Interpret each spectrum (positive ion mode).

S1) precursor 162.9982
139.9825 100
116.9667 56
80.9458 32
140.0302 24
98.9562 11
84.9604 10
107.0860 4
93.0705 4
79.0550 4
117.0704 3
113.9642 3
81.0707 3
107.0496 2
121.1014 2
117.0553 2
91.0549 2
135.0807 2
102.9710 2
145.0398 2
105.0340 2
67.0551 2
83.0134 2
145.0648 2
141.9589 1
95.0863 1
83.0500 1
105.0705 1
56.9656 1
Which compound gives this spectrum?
Reads as inorganic or metal-containing ion. This scan alone may not settle the call. RT = 7.3 min

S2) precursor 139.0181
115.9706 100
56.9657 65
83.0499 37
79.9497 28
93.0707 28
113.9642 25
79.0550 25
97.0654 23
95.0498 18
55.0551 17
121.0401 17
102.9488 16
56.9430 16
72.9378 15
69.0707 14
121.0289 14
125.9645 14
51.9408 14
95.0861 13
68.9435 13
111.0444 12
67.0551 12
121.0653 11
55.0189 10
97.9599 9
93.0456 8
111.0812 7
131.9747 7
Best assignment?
Small ions: 55.0551 C4H7+. RT = 7.3 min

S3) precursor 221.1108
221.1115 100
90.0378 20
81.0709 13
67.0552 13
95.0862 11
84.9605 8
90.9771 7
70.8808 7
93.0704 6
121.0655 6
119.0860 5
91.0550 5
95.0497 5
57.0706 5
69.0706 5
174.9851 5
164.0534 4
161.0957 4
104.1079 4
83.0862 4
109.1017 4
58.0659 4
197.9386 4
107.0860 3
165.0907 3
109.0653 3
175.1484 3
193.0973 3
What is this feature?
[M+H]+ of C12H16N2S, probably Xylazine, Cc1cccc(C)c1NC1=NCCCS1. Class: Benzene and substituted derivatives. RT = 7.3 min.
Ranked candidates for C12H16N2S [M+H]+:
Xylazine, Cc1cccc(C)c1NC1=NCCCS1 (0.89)
something else (0.11)
Assigned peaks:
m/z 221.1115 C12H17N2S+ precursor
m/z 164.0534 C9H10NS+ loss of C3H7N
m/z 119.0860 C9H11+ loss of C3H6N2S
m/z 109.1017 C8H13+ loss of C4H4N2S
m/z 107.0860 C8H11+ loss of C4H6N2S
m/z 95.0862 C7H11+ loss of C5H6N2S
m/z 93.0704 C7H9+ loss of C5H8N2S
m/z 91.0550 C7H7+ loss of C5H10N2S
m/z 90.0378 C3H8NS+ loss of C9H9N
m/z 83.0862 C6H11+ loss of C6H6N2S
m/z 81.0709 C6H9+ loss of C6H8N2S
m/z 69.0706 C5H9+ loss of C7H8N2S
m/z 67.0552 C5H7+ loss of C7H10N2S
m/z 58.0659 C3H8N+ loss of C9H9NS
m/z 57.0706 C4H9+ loss of C8H8N2S

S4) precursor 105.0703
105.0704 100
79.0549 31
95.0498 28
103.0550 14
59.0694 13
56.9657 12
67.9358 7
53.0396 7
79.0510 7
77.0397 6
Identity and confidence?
Ion formula probably C8H9+. This scan alone may not settle the call. RT = 7.3 min

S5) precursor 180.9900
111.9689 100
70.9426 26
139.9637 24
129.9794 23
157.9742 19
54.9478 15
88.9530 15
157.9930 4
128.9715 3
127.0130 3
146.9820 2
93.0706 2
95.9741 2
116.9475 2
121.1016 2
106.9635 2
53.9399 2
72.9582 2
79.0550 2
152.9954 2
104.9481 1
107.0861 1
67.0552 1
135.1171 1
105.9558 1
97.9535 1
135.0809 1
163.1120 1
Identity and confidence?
Reads as inorganic or metal-containing ion. RT = 7.3 min

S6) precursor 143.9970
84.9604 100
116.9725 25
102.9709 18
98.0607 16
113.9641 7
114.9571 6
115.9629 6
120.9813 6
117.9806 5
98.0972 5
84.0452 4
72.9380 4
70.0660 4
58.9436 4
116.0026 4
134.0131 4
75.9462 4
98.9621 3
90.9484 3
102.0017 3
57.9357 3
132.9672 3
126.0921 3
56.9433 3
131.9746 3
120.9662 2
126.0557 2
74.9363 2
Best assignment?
Reads as inorganic or metal-containing ion. RT = 7.3 min

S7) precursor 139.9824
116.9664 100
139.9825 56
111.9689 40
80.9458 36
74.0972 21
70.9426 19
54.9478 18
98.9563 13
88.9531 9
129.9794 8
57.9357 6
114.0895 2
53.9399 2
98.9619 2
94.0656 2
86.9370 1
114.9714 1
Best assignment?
Reads as inorganic or metal-containing ion. RT = 7.3 min

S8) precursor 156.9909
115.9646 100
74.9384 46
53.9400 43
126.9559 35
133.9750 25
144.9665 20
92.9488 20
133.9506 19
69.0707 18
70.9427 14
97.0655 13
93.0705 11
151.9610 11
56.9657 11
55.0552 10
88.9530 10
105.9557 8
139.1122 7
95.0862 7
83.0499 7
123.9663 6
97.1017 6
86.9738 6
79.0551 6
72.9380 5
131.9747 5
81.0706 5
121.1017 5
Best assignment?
Reads as inorganic or metal-containing ion. RT = 7.4 min

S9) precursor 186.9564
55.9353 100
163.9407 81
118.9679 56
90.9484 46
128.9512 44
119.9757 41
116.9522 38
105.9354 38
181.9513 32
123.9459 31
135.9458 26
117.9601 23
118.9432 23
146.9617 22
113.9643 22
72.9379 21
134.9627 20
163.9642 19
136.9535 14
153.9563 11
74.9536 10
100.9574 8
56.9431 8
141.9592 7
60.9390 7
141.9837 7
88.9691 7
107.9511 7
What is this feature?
Reads as inorganic or metal-containing ion. RT = 7.4 min

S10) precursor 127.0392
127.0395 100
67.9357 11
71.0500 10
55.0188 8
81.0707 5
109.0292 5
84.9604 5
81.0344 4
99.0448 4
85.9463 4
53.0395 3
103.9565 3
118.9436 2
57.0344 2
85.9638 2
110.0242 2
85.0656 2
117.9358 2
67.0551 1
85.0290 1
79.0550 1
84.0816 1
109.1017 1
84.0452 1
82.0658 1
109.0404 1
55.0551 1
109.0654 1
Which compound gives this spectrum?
Mass differences fit H2O to 109.0292, CO to 99.0448, CH2O2 to 81.0344, C2H2O3 to 53.0395. Small ions: 109.0292 C6H5O2+, 99.0448 C5H7O2+, 85.0290 C4H5O2+, 81.0344 C5H5O+, 79.0550 C6H7+, 71.0500 C4H7O+, 67.0551 C5H7+, 57.0344 C3H5O+, 55.0551 C4H7+, 55.0188 C3H3O+, 53.0395 C4H5+. RT = 7.4 min

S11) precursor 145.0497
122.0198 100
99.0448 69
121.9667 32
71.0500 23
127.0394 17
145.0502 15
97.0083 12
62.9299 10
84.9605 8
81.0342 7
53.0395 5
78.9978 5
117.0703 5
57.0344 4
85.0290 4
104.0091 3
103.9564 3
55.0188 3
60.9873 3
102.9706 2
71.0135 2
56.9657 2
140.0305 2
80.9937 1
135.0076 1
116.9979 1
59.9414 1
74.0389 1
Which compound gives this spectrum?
Composition C6H9O4+; not identified further. Some main peaks are unassigned, so the spectrum may be mixed. RT = 7.4 min

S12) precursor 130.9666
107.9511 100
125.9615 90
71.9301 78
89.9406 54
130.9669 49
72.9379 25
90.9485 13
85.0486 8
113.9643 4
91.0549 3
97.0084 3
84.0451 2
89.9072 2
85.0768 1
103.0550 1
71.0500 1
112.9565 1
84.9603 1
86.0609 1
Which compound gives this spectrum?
Reads as inorganic or metal-containing ion. RT = 7.4 min

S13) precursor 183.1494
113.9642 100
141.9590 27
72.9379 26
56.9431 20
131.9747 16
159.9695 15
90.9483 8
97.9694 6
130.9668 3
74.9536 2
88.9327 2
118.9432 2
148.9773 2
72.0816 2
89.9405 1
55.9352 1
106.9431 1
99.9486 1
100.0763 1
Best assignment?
Reads as inorganic or metal-containing ion. RT = 7.4 min

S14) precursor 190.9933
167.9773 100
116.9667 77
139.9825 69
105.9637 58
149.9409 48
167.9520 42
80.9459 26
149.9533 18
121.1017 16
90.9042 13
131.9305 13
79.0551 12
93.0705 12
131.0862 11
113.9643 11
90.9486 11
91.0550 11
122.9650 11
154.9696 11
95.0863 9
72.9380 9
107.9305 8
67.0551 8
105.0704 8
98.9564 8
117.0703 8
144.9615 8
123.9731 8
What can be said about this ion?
Reads as inorganic or metal-containing ion. This scan alone may not settle the call. RT = 7.4 min

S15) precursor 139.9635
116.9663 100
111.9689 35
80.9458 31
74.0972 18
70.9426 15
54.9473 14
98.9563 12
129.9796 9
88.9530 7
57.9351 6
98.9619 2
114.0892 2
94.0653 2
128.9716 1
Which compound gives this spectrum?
Reads as inorganic or metal-containing ion. RT = 7.4 min

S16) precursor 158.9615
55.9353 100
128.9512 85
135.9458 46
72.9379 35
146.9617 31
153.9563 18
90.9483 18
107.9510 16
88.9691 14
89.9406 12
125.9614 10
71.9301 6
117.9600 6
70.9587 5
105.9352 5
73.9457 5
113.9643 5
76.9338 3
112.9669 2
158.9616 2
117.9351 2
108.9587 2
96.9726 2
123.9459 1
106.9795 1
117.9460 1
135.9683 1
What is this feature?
Reads as inorganic or metal-containing ion. RT = 7.4 min

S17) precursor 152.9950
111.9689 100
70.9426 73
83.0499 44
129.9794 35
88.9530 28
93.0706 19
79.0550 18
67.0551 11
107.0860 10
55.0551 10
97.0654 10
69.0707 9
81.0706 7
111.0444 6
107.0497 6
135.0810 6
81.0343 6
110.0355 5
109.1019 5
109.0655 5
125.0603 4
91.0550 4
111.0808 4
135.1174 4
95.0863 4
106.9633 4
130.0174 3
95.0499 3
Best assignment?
No annotation. RT = 7.4 min

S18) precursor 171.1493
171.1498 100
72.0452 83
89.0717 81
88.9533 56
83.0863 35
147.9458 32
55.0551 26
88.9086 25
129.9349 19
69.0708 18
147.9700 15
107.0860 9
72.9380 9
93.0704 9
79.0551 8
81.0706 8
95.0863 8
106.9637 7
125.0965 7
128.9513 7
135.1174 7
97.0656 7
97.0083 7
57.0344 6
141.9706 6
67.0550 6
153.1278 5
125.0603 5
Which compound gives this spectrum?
Ion C9H19N2O+, likely [M+H]+ of C9H18N2O; structure open. RT = 7.4 min.
Assigned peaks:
m/z 171.1498 C9H19N2O+ precursor
m/z 125.0965 C8H13O+ loss of CH6N2
m/z 107.0860 C8H11+ loss of CH8N2O
m/z 97.0656 C6H9O+ loss of C3H10N2
m/z 95.0863 C7H11+ loss of C2H8N2O
m/z 93.0704 C7H9+ loss of C2H10N2O
m/z 89.0717 C3H9N2O+ loss of C6H10
m/z 83.0863 C6H11+ loss of C3H8N2O
m/z 81.0706 C6H9+ loss of C3H10N2O
m/z 79.0551 C6H7+ loss of C3H12N2O
m/z 72.0452 C3H6NO+ loss of C6H13N
m/z 69.0708 C5H9+ loss of C4H10N2O
m/z 67.0550 C5H7+ loss of C4H12N2O
m/z 57.0344 C3H5O+ loss of C6H14N2
m/z 55.0551 C4H7+ loss of C5H12N2O

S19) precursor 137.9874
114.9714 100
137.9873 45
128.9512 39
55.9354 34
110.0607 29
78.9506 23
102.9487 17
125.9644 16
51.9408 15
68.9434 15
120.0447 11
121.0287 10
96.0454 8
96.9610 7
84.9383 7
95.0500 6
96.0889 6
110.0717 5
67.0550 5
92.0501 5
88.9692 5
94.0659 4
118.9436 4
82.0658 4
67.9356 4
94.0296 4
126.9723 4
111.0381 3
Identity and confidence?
Reads as inorganic or metal-containing ion. RT = 7.4 min

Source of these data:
Organism or sample type: Mus musculus
Mass spectrometer: Q Exactive Plus
Preparation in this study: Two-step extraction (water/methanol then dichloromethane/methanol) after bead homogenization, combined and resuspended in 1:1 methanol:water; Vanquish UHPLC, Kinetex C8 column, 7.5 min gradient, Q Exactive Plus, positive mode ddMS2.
Treatment: influenza A virus infection
Health: influenza
Extract: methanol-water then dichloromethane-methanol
Latitude and longitude as deposited: 35.19 N, 97.44 W
Method: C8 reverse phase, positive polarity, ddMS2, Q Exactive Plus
Material: lung tissue
Dataset: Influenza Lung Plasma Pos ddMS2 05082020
